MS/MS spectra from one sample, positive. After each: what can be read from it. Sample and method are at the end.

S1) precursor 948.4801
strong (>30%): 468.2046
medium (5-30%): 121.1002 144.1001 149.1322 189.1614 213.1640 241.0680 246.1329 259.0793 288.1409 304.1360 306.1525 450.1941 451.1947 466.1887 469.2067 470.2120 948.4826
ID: By mass alone: 149.1322 C11H17+, 121.1002 C9H13+. RT = 3.4 min

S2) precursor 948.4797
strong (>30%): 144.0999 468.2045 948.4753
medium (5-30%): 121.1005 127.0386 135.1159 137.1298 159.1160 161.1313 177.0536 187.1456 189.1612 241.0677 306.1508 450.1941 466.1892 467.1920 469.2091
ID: By mass alone: 161.1313 C12H17+, 159.1160 C12H15+, 135.1159 C10H15+, 121.1005 C9H13+. RT = 3.4 min

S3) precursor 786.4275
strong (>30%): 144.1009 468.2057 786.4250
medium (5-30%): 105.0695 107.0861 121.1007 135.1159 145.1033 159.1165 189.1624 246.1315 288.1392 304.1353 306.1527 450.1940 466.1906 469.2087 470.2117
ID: By mass alone: 159.1165 C12H15+, 135.1159 C10H15+, 121.1007 C9H13+, 107.0861 C8H11+, 105.0695 C8H9+. RT = 3.6 min

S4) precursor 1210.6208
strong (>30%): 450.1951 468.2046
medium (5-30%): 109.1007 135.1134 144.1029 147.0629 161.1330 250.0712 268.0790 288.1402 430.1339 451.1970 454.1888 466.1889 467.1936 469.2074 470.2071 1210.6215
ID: Best ion formula, uncertain: C57H96NO26+. RT = 3.6 min.
Assigned peaks: m/z 109.1007 C8H13+; m/z 250.0712 C12H12NO5+; m/z 268.0790 C12H14NO6+; m/z 430.1339 C18H24NO11+; m/z 450.1951 C19H32NO11+; m/z 454.1888 C18H32NO12+; m/z 466.1889 C19H32NO12+; m/z 467.1936 C16H35O15+; m/z 468.2046 C19H34NO12+; m/z 1210.6215 precursor

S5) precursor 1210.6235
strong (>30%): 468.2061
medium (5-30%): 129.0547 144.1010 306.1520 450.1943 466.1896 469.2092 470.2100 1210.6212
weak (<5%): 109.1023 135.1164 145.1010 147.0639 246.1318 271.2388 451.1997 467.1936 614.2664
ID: Best ion formula, uncertain: C57H96NO26+. RT = 3.7 min.
Assigned peaks: m/z 129.0547 C6H9O3+; m/z 144.1010 C7H14NO2+; m/z 306.1520 C13H24NO7+; m/z 450.1943 C19H32NO11+; m/z 466.1896 C19H32NO12+; m/z 468.2061 C19H34NO12+; m/z 1210.6212 precursor

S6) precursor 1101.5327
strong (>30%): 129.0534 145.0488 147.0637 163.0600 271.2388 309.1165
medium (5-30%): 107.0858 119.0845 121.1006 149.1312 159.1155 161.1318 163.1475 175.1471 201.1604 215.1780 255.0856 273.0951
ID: [M+H]+ of C50H84O26; a weak lead is C=CC(C)(CCC=C(C)CCC=C(C)CCC=C(C)COC1OC(COC2OC(C)C(O)C(O)C2O)C(O)C(O)C1OC1OC(CO)C(O)C(O)C1O)OC1OC(CO)C(OC2OC(CO)C(O)C(O)C2O)C(O)C1O or something close to it. Class: Prenol lipids. RT = 3.7 min.
Assigned peaks: m/z 107.0858 C8H11+; m/z 119.0845 C9H11+; m/z 121.1006 C9H13+; m/z 129.0534 C6H9O3+; m/z 145.0488 C6H9O4+; m/z 147.0637 C6H11O4+; m/z 149.1312 C11H17+; m/z 159.1155 C12H15+; m/z 161.1318 C12H17+; m/z 163.0600 C6H11O5+; m/z 163.1475 C12H19+; m/z 175.1471 C13H19+; m/z 215.1780 C16H23+; m/z 255.0856 C12H15O6+; m/z 271.2388 C20H31+; m/z 273.0951 C12H17O7+; m/z 309.1165 C12H21O9+
Possible structures for C50H84O26 [M+H]+ (probability): C=CC(C)(CCC=C(C)CCC=C(C)CCC=C(C)COC1OC(COC2OC(C)C(O)C(O)C2O)C(O)C(O)C1OC1OC(CO)C(O)C(O)C1O)OC1OC(CO)C(O)C(O)C1OC1OC(CO)C(O)C(O)C1O (20%); Capsianoside III, C=CC(C)(CCC=C(C)CCC=C(C)CCC=C(C)COC1OC(CO)C(O)C(O)C1OC1OC(COC2OC(C)C(O)C(O)C2O)C(O)C(O)C1O)OC1OC(CO)C(O)C(O)C1OC1OC(CO)C(O)C(O)C1O (17%); C=CC(C)(CCC=C(C)CCC=C(C)CCC=C(C)COC1OC(COC2OC(C)C(O)C(O)C2O)C(O)C(O)C1OC1OC(CO)C(O)C(O)C1O)OC1OC(CO)C(OC2OC(CO)C(O)C(O)C2O)C(O)C1O (5%); C=CC(C)(CCC=C(C)CCC=C(C)C(O)CC=C(C)COC1OC(COC2OC(C)C(O)C(O)C2O)C(OC2OC(C)C(O)C(O)C2O)C(O)C1O)OC1OC(CO)C(O)C(O)C1OC1OC(CO)C(O)C(O)C1O (4%); not listed (54%)

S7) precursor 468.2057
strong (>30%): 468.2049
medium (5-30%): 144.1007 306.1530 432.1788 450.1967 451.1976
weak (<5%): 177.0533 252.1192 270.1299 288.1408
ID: Best ion formula, uncertain: C19H34NO12+. RT = 3.7 min.
Assigned peaks: m/z 144.1007 C7H14NO2+; m/z 177.0533 C10H9O3+; m/z 288.1408 C13H22NO6+; m/z 306.1530 C13H24NO7+; m/z 450.1967 C19H32NO11+ (loss of H2O); m/z 468.2049 precursor

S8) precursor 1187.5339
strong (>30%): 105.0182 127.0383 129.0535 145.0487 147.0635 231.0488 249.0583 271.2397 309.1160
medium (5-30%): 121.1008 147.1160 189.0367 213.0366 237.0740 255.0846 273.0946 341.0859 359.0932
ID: By mass alone: 147.1160 C11H15+, 121.1008 C9H13+, 105.0182 C3H5O4+. RT = 3.7 min

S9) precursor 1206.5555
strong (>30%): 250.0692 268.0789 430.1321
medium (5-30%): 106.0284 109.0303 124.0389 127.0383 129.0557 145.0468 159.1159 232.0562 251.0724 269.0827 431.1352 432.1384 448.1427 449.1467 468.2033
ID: By mass alone: 159.1159 C12H15+. RT = 3.8 min

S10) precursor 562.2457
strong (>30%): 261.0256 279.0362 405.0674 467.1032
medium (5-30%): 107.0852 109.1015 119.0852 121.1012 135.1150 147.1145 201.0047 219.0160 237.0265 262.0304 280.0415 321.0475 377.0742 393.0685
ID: By mass alone: 121.1012 C9H13+, 119.0852 C9H11+, 109.1015 C8H13+, 107.0852 C8H11+. RT = 3.8 min

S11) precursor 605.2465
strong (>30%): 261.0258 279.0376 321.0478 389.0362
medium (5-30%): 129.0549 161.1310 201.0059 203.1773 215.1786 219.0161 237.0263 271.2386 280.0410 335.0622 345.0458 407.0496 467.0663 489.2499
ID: No confident match or formula. RT = 3.9 min

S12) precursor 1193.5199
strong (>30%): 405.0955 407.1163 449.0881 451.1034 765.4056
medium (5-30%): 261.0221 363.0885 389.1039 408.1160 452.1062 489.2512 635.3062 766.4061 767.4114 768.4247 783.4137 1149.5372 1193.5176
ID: C53H86NaO28+; most likely C53H86O28 as [M+Na]+. No structure assigned. Class: Prenol lipids. This ion alone may not settle the call. RT = 3.9 min

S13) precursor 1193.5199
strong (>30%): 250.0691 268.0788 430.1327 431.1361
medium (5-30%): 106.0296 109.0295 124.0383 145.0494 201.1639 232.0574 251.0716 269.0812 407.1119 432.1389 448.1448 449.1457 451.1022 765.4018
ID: C53H86NaO28+; most likely C53H86O28 as [M+Na]+. No structure assigned. Class: Prenol lipids. This ion alone may not settle the call. RT = 3.9 min.
Assigned peaks: m/z 145.0494 C6H9O4+; m/z 201.1639 C15H21+

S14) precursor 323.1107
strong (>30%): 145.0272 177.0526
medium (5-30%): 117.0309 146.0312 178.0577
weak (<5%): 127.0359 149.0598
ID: [M+H-H2O]+ of C16H20O8; a weak lead is COc1cc(C=CC(=O)OC2C(C)OC(O)C(O)C2O)ccc1O or something close to it. Class: Cinnamic acids and derivatives. A better scan would help confirm this. RT = 4.1 min.
Assigned peaks: m/z 145.0272 C9H5O2+; m/z 149.0598 C9H9O2+; m/z 177.0526 C10H9O3+
Possible structures for C16H20O8 [M+H-H2O]+ (probability): COc1cc(C=CC(=O)OC2C(C)OC(O)C(O)C2O)ccc1O (33%); COc1cc(C=CC(=O)OC2C(O)C(C)OC(O)C2O)ccc1O (5%); COc1cc(C=CC(=O)OC2C(O)OC(C)C(O)C2O)ccc1O (5%); not listed (57%)

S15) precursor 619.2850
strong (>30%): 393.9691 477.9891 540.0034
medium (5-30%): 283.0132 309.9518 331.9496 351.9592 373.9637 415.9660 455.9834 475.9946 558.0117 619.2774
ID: The ion is C27H49NaO12P+. A better scan would help confirm this. Some main peaks are unassigned, so the spectrum may be mixed. RT = 5.4 min

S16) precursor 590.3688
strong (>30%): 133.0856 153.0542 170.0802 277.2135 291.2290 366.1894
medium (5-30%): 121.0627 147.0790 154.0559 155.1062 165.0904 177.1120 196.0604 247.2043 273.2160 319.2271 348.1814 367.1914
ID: No annotation. RT = 6.3 min

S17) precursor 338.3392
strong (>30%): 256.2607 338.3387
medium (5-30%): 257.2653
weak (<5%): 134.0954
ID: Best ion formula, uncertain: C22H44NO+. Class: Fatty Acyls. RT = 8.4 min.
Assigned peaks: m/z 256.2607 C16H34NO+ (loss of C6H10); m/z 338.3387 precursor
Possible structures for C22H43NO [M+H]+ (probability): N-cyclohexylhexadecanamide, CCCCCCCCCCCCCCCC(=O)NC1CCCCC1 (33%); not listed (67%)

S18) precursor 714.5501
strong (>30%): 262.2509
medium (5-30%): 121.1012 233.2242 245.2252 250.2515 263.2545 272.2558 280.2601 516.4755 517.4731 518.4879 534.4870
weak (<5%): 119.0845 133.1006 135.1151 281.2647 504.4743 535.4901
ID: Tentatively the lipid HexCer 34:2;O3 (C40H75NO9, [M+H]+). RT = 8.7 min.
Assigned peaks: m/z 121.1012 C9H13+; m/z 233.2242 C17H29+; m/z 245.2252 C18H29+; m/z 250.2515 C17H32N+; m/z 262.2509 C18H32N+; m/z 272.2558 C16H34NO2+; m/z 280.2601 C18H34NO+; m/z 504.4743 C33H62NO2+; m/z 516.4755 C34H62NO2+; m/z 517.4731 C38H61+; m/z 518.4879 C34H64NO2+; m/z 534.4870 C34H64NO3+

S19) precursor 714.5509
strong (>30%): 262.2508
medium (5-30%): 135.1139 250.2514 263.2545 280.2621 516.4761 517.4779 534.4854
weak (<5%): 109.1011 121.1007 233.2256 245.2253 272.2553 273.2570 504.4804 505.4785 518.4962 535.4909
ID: Tentatively the lipid HexCer 34:2;O3 (C40H75NO9, [M+H]+). RT = 8.7 min.
Assigned peaks: m/z 250.2514 C17H32N+; m/z 262.2508 C18H32N+; m/z 272.2553 C16H34NO2+; m/z 280.2621 C18H34NO+; m/z 516.4761 C34H62NO2+; m/z 534.4854 C34H64NO3+

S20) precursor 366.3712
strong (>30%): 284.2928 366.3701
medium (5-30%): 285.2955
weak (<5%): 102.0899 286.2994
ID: [M+H]+ of C24H47NO; probably N-cyclohexyloctadecanamide, CCCCCCCCCCCCCCCCCC(=O)NC1CCCCC1 or a near isomer. Class: Fatty Acyls. RT = 8.9 min.
Assigned peaks: m/z 284.2928 C18H38NO+ (loss of C6H10); m/z 366.3701 precursor
Possible structures for C24H47NO [M+H]+ (probability): N-cyclohexyloctadecanamide, CCCCCCCCCCCCCCCCCC(=O)NC1CCCCC1 (78%); not listed (22%)

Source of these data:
Organism or sample type: Capsicum annuum
Instrument: maXis
Method: maXis QTOF, C18, positive mode
Material: fruit
Project: 3D Nightshade MaXis
Repository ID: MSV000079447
